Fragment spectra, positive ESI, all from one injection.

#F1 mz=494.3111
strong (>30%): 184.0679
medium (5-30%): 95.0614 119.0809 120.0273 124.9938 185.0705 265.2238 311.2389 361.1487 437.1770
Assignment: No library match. Formula: undetermined. By mass alone: 95.0614 C5H7N2+. Elutes at 5.1 min.

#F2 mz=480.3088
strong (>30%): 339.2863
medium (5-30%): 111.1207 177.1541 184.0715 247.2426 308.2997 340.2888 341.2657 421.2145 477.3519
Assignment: Best ion formula, uncertain: C23H47NO7P+. Elutes at 6.5 min.

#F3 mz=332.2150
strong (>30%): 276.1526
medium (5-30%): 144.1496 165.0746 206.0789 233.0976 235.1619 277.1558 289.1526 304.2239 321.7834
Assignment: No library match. Formula: undetermined. Neutral losses: C4H8 to 276.1526. By mass alone: 144.1496 C7H18N3+. Elutes at 6.3 min.

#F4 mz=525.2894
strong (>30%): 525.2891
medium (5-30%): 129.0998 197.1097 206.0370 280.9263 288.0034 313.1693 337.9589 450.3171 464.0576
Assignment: Best ion formula, uncertain: C22H46NaO12+. Another ion of the same compound would help confirm this. Elutes at 2.6 min.

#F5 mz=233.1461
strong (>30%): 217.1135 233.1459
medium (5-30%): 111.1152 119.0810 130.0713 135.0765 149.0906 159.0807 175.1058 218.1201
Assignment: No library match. Formula: undetermined. Elutes at 5.1 min.

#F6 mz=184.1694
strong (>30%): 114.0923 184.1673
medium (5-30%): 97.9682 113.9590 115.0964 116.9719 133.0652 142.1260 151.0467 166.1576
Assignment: C11H22NO+; most likely C11H21NO as [M+H]+. No structure assigned. Elutes at 3.7 min.

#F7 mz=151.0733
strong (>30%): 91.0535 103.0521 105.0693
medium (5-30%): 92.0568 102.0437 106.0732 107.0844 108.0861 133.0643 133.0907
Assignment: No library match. Formula: undetermined. Neutral losses: CO2 to 107.0844. By mass alone: 105.0693 C8H9+. Elutes at 3.4 min.

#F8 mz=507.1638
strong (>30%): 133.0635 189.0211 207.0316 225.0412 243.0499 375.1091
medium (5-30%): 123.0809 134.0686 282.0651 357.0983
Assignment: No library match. Formula: undetermined. By mass alone: 123.0809 C8H11O+. Elutes at 3.4 min.

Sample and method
Source: Homo sapiens
Mass spectrometer: maXis
Study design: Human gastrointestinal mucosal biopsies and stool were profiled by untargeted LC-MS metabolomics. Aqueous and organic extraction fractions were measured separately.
Method: organic extract, maXis
Material: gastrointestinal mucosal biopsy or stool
Project: Human dataset
Tags: Human, Gastrointestinal tract
